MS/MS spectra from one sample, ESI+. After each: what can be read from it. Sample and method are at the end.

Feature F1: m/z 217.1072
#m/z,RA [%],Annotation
55.0547,8,C4H7+
83.0492,17,C5H7O+
84.0809,7,
89.0597,16,C4H9O2+
101.0597,16,C5H9O2+
111.0441,64,C6H7O2+
129.0547,25,C6H9O3+
131.0856,6,
155.0703,100,C8H11O3+
156.0736,11,
173.0809,93,C8H13O4+
174.0676,8,
174.0842,10,
189.0910,22,
199.0968,12,C10H15O4+
201.0911,7,
202.0864,6,
217.1069,68,precursor
Result: [M+H]+ of C10H16O5; best candidate, uncertain: Lactone G (AA-DEG), O=C1CCCCC(=O)OCCOCCO1. Retention 2.4 min.
Structure candidates for C10H16O5 [M+H]+, most likely first: Lactone G (AA-DEG), O=C1CCCCC(=O)OCCOCCO1, p=60% | none of these, p=40%

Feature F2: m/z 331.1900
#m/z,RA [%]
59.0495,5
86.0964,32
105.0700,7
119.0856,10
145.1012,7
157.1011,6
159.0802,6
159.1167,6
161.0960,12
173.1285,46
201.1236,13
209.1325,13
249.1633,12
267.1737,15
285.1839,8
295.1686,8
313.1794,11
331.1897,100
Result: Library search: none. No confident formula. Precursor loses H2O to 313.1794, 2 H2O to 295.1686, CH2O2 to 285.1839, CH2O2 + H2O to 267.1737. Fragments with one fitting formula: 159.1167 C12H15+, 157.1011 C12H13+, 145.1012 C11H13+, 119.0856 C9H11+, 105.0700 C8H9+, 86.0964 C5H12N+, 59.0495 C3H7O+. Retention 2.4 min.

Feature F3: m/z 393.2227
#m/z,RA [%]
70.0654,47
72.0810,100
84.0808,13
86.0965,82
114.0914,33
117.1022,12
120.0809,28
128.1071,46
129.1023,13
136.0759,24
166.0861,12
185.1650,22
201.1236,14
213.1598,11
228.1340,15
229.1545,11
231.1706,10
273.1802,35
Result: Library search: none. Formula candidates: C17H33N2O8+ (100% of fragment height). Precursor loses C6H10O5 to 231.1706, C6H12O6 to 213.1598. Fragments with one fitting formula: 120.0809 C8H10N+, 117.1022 C5H13N2O+, 86.0965 C5H12N+, 84.0808 C5H10N+, 72.0810 C4H10N+, 70.0654 C4H8N+. Retention 2.3 min.

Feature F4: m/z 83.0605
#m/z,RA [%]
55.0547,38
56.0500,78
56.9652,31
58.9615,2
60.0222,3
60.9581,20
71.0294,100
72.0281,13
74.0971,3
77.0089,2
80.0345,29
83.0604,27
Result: The ion is C4H7N2+. This scan alone may not settle the call. Some main peaks are unassigned, so the spectrum may be mixed. Retention 2.4 min.

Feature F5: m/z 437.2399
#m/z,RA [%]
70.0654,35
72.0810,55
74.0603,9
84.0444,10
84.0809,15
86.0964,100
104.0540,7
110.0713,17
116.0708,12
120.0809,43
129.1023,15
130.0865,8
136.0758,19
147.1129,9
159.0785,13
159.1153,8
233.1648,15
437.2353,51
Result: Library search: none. No confident formula. Fragments with one fitting formula: 120.0809 C8H10N+, 116.0708 C5H10NO2+, 86.0964 C5H12N+, 84.0809 C5H10N+, 84.0444 C4H6NO+, 74.0603 C3H8NO+, 72.0810 C4H10N+, 70.0654 C4H8N+. Retention 2.2 min.

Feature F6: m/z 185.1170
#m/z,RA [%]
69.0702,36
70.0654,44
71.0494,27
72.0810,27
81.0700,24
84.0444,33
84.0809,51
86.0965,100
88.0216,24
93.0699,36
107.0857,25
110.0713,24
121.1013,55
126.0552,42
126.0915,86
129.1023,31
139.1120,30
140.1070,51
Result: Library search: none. No confident formula. Precursor loses CH2O2 to 139.1120. Fragments with one fitting formula: 107.0857 C8H11+, 93.0699 C7H9+, 81.0700 C6H9+, 69.0702 C5H9+. Retention 2.3 min.

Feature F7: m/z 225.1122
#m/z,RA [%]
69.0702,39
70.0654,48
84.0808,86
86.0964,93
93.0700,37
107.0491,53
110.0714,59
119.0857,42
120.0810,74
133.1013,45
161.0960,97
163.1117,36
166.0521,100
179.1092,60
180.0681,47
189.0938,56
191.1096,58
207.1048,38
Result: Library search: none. No confident formula. Precursor loses CH2O2 + H2O to 161.0960, C5H8O4 to 93.0700. Fragments with one fitting formula: 120.0810 C8H10N+, 119.0857 C9H11+, 93.0700 C7H9+, 86.0964 C5H12N+, 84.0808 C5H10N+, 70.0654 C4H8N+, 69.0702 C5H9+. Retention 2.3 min.

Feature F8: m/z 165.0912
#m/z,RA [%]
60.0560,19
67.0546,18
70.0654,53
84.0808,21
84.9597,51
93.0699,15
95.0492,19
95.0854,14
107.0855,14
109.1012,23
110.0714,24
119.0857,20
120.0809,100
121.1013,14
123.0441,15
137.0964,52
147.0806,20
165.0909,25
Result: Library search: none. No confident formula. Precursor loses H2O to 147.0806, CO to 137.0964, C3H6 to 123.0441, CH2O2 to 119.0857. Fragments with one fitting formula: 120.0809 C8H10N+, 119.0857 C9H11+, 109.1012 C8H13+, 107.0855 C8H11+, 95.0854 C7H11+, 93.0699 C7H9+, 84.0808 C5H10N+, 70.0654 C4H8N+, 67.0546 C5H7+. Retention 2.2 min.

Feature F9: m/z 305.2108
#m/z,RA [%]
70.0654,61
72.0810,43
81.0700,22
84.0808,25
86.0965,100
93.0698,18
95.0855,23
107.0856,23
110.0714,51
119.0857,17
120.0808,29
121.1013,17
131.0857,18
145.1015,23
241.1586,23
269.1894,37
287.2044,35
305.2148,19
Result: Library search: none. No confident formula. Precursor loses 2 H2O to 269.1894. Fragments with one fitting formula: 145.1015 C11H13+, 131.0857 C10H11+, 119.0857 C9H11+, 107.0856 C8H11+, 95.0855 C7H11+, 93.0698 C7H9+, 86.0965 C5H12N+, 84.0808 C5H10N+, 81.0700 C6H9+, 72.0810 C4H10N+, 70.0654 C4H8N+. Retention 2.4 min.

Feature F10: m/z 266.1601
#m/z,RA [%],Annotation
69.0702,14,C5H9+
70.0654,34,
72.0810,46,
84.0808,37,
86.0965,100,
110.0714,22,
120.0809,49,
121.1012,28,
129.1023,24,
130.0867,13,
131.0859,13,C10H11+
149.0962,17,C10H13O+
167.1066,39,C10H15O2+
175.1204,12,
185.1174,32,C10H17O3+
195.1018,18,C11H15O3+
213.1155,13,
231.1258,17,
Result: Best ion formula, uncertain: C11H24NO6+. This spectrum alone may not be enough to confirm it. Retention 2.3 min.

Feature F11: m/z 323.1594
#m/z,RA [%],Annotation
124.0758,22,C7H10NO+
136.0758,9,C8H10NO+
164.0704,100,C9H10NO2+
165.0739,10,
182.0812,85,C9H12NO3+
183.0846,9,
Result: Best ion formula, uncertain: C16H23N2O5+. Retention 2.4 min.

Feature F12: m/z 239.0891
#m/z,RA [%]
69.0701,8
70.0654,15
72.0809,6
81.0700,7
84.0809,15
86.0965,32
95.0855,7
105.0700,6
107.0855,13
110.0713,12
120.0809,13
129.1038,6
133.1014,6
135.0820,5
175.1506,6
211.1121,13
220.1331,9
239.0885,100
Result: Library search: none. No confident formula. Fragments with one fitting formula: 120.0809 C8H10N+, 107.0855 C8H11+, 95.0855 C7H11+, 86.0965 C5H12N+, 84.0809 C5H10N+, 81.0700 C6H9+, 72.0809 C4H10N+, 70.0654 C4H8N+, 69.0701 C5H9+. Retention 2.4 min.

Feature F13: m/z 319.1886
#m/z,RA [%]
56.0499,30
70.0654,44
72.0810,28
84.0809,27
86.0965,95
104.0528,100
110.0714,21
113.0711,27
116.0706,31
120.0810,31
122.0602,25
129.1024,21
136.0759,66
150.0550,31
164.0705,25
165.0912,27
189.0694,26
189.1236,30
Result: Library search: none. No confident formula. Fragments with one fitting formula: 120.0810 C8H10N+, 116.0706 C5H10NO2+, 113.0711 C5H9N2O+, 86.0965 C5H12N+, 84.0809 C5H10N+, 72.0810 C4H10N+, 70.0654 C4H8N+, 56.0499 C3H6N+. Retention 2.3 min.

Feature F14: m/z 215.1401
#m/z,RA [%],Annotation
56.0500,14,C3H6N+
67.0545,8,C5H7+
69.0702,9,C5H9+
70.0654,26,C4H8N+
72.0810,12,C4H10N+
84.0809,29,C5H10N+
86.0965,23,C5H12N+
95.0855,10,C7H11+
109.1012,23,C8H13+
110.0713,7,
119.0856,7,C9H11+
129.1023,10,C6H13N2O+
133.1029,8,
137.0963,21,C9H13O+
154.1227,100,C9H16NO+
155.1264,11,
172.1333,37,C9H18NO2+
215.1421,8,
Result: C10H19N2O3+; most likely C10H18N2O3 as [M+H]+. No structure assigned. This scan alone may not settle the call. Retention 2.3 min.
Structure candidates for C10H18N2O3 [M+H]+, most likely first: Dethiobiotin, CC1NC(=O)NC1CCCCCC(=O)O, p=39% | none of these, p=61%

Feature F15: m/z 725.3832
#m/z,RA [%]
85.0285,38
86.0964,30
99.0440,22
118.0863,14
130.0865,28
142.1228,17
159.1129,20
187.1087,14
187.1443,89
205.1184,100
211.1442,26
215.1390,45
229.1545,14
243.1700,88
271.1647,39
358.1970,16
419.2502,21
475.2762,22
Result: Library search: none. No confident formula. Fragments with one fitting formula: 118.0863 C5H12NO2+, 86.0964 C5H12N+, 85.0285 C4H5O2+. Retention 2.2 min.

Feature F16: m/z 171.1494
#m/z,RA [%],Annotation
55.0547,12,C4H7+
70.0654,14,C4H8N+
72.0447,52,C3H6NO+
72.0810,14,C4H10N+
75.0555,17,C2H7N2O+
83.0856,15,C6H11+
84.0808,24,C5H10N+
86.0965,100,C5H12N+
89.0709,77,C3H9N2O+
98.0963,13,C6H12N+
109.1012,19,C8H13+
111.0441,22,
122.0192,15,
143.1198,27,
148.9769,18,
150.0143,22,
155.0701,16,
171.1492,84,precursor
Result: C9H19N2O+; most likely C9H18N2O as [M+H]+. No structure assigned. Retention 2.4 min.

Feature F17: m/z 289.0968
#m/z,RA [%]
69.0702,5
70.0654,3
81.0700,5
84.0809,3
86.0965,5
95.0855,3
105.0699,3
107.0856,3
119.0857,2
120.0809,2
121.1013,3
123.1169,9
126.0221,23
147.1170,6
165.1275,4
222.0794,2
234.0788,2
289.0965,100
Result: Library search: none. No confident formula. Fragments with one fitting formula: 147.1170 C11H15+, 123.1169 C9H15+, 120.0809 C8H10N+, 119.0857 C9H11+, 107.0856 C8H11+, 105.0699 C8H9+, 95.0855 C7H11+, 86.0965 C5H12N+, 84.0809 C5H10N+, 81.0700 C6H9+, 70.0654 C4H8N+, 69.0702 C5H9+. Retention 2.4 min.

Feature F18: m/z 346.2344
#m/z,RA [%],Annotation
70.0654,12,C4H8N+
72.0810,8,C4H10N+
74.0603,9,C3H8NO+
84.0445,5,C4H6NO+
86.0965,37,C5H12N+
101.0710,15,C4H9N2O+
120.0808,6,C8H10N+
126.0221,6,
142.1229,6,C8H16NO+
143.1178,5,C7H15N2O+
187.1443,100,C9H19N2O2+
188.1478,11,
215.1390,20,C10H19N2O3+
249.1096,8,
265.1578,5,
283.1683,5,
301.1791,5,
329.2099,6,
Result: Tentatively Thr-Leu-Ile, CCC(C)C(NC(=O)C(CC(C)C)NC(=O)C(N)C(C)O)C(=O)O or a related isomer (C16H31N3O5, [M+H]+). Retention 2.3 min.
Structure candidates for C16H31N3O5 [M+H]+, most likely first: Thr-Ile-Ile, CCC(C)C(NC(=O)C(NC(=O)C(N)C(C)O)C(C)CC)C(=O)O, p=13% | Thr-Ile-Leu, CCC(C)C(NC(=O)C(N)C(C)O)C(=O)NC(CC(C)C)C(=O)O, p=7% | Thr-Leu-Ile, CCC(C)C(NC(=O)C(CC(C)C)NC(=O)C(N)C(C)O)C(=O)O, p=5% | none of these, p=75%

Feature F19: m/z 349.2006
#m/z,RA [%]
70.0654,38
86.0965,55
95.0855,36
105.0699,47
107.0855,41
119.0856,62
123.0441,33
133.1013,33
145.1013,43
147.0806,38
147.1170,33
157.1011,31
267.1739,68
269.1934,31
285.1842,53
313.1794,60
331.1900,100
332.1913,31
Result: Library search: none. No confident formula. Precursor loses H2O to 331.1900, 2 H2O to 313.1794, CH2O2 + H2O to 285.1842. Fragments with one fitting formula: 157.1011 C12H13+, 147.1170 C11H15+, 145.1013 C11H13+, 119.0856 C9H11+, 107.0855 C8H11+, 105.0699 C8H9+, 95.0855 C7H11+, 86.0965 C5H12N+, 70.0654 C4H8N+. Retention 2.4 min.

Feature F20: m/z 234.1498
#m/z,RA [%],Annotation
59.0496,7,C3H7O+
70.0654,14,C4H8N+
72.0809,8,C4H10N+
84.0809,17,C5H10N+
86.0964,25,C5H12N+
110.0713,9,
120.0809,7,C8H10N+
125.0963,5,C8H13O+
129.1023,10,
148.0758,20,C9H10NO+
153.0911,25,C9H13O2+
162.0914,9,C10H12NO+
176.1070,19,C11H14NO+
181.0862,8,
192.1384,24,C12H18NO+
199.0967,12,
216.1383,26,C14H18NO+
234.1487,100,precursor
Result: The ion is C14H20NO2+. This scan alone may not settle the call. Retention 2.2 min.

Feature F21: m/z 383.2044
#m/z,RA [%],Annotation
70.0654,100,C4H8N+
72.0810,31,C4H10N+
84.0809,17,C5H10N+
86.0964,58,C5H12N+
110.0713,54,C5H8N3+
116.0708,18,C5H10NO2+
120.0808,32,C8H10N+
129.1023,15,C6H13N2O+
136.0758,18,C8H10NO+
215.1391,65,C10H19N2O3+
223.1552,25,
229.1547,34,C11H21N2O3+
251.1534,16,
259.1323,14,C14H17N3O2+•
265.1590,15,
283.1685,26,C15H19N6+
301.1839,14,
383.2045,20,precursor
Result: Best ion formula, uncertain: C16H27N6O5+. Retention 2.2 min.

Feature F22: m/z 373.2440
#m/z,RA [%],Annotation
70.0654,11,C4H8N+
72.0810,7,C4H10N+
84.0444,6,C4H6NO+
84.0808,6,C5H10N+
86.0965,100,C5H12N+
87.0998,6,
116.0707,5,C5H10NO2+
129.0675,5,
129.1023,7,C6H13N2O+
132.1021,24,C6H14NO2+
196.1447,10,C10H18N3O+
197.1288,17,C10H17N2O2+
203.0821,7,C11H11N2O2+
214.1552,5,C10H20N3O2+
215.1391,14,C10H19N2O3+
225.1234,5,C11H17N2O3+
242.1498,11,C11H20N3O3+
243.1331,12,C11H19N2O4+
Result: Tentatively Gln-Leu-Ile, CCC(C)C(NC(=O)C(CC(C)C)NC(=O)C(N)CCC(N)=O)C(=O)O or a related isomer (C17H32N4O5, [M+H]+). Class: Carboxylic acids and derivatives. Retention 2.4 min.

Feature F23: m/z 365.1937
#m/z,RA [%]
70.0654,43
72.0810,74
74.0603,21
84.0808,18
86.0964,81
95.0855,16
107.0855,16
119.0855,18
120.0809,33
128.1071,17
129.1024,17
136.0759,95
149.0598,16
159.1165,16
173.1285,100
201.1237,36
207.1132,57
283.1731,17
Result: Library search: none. No confident formula. Fragments with one fitting formula: 159.1165 C12H15+, 120.0809 C8H10N+, 119.0855 C9H11+, 107.0855 C8H11+, 95.0855 C7H11+, 86.0964 C5H12N+, 84.0808 C5H10N+, 74.0603 C3H8NO+, 72.0810 C4H10N+, 70.0654 C4H8N+. Retention 2.3 min.

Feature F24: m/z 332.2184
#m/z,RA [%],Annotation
60.0448,7,C2H6NO+
70.0654,5,C4H8N+
72.0810,9,C4H10N+
86.0965,47,C5H12N+
87.0553,8,C3H7N2O+
95.0855,4,C7H11+
107.0855,4,
119.0856,4,
120.0809,3,
128.1071,7,C7H14NO+
132.1021,5,C6H14NO2+
145.1013,4,
173.1286,100,C8H17N2O2+
174.1321,9,
201.1237,20,C9H17N2O3+
269.1895,8,
287.1995,4,
315.2318,4,
Result: Tentatively Ser-Ile-Leu, CCC(C)C(NC(=O)C(N)CO)C(=O)NC(CC(C)C)C(=O)O or a related isomer (C15H29N3O5, [M+H]+). Class: Carboxylic acids and derivatives. Retention 2.3 min.

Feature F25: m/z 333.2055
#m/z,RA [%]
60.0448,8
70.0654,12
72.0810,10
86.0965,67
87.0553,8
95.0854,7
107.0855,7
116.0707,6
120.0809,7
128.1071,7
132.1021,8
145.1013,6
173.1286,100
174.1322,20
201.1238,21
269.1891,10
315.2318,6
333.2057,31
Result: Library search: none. No confident formula. Fragments with one fitting formula: 145.1013 C11H13+, 120.0809 C8H10N+, 116.0707 C5H10NO2+, 107.0855 C8H11+, 95.0854 C7H11+, 87.0553 C3H7N2O+, 86.0965 C5H12N+, 72.0810 C4H10N+, 70.0654 C4H8N+, 60.0448 C2H6NO+. Retention 2.3 min.

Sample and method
Source: Mus musculus
MS platform: Q-Exactive
Preparation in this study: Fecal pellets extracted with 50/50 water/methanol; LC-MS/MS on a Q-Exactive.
Sample metadata: cage: 9; medium: high-fat diet; treatment: intermittent hypoxia (IHH); extract: 50/50 water/methanol; time: collection 5; dose: 4 weeks; material: feces; latitude and longitude as deposited: 32.84 N, 117.26 W; genotype: LDLR knockout; setting: In chamber
Title: Mouse Fecal Metabolites
Tags: Mouse, Fecal, Feces
MassIVE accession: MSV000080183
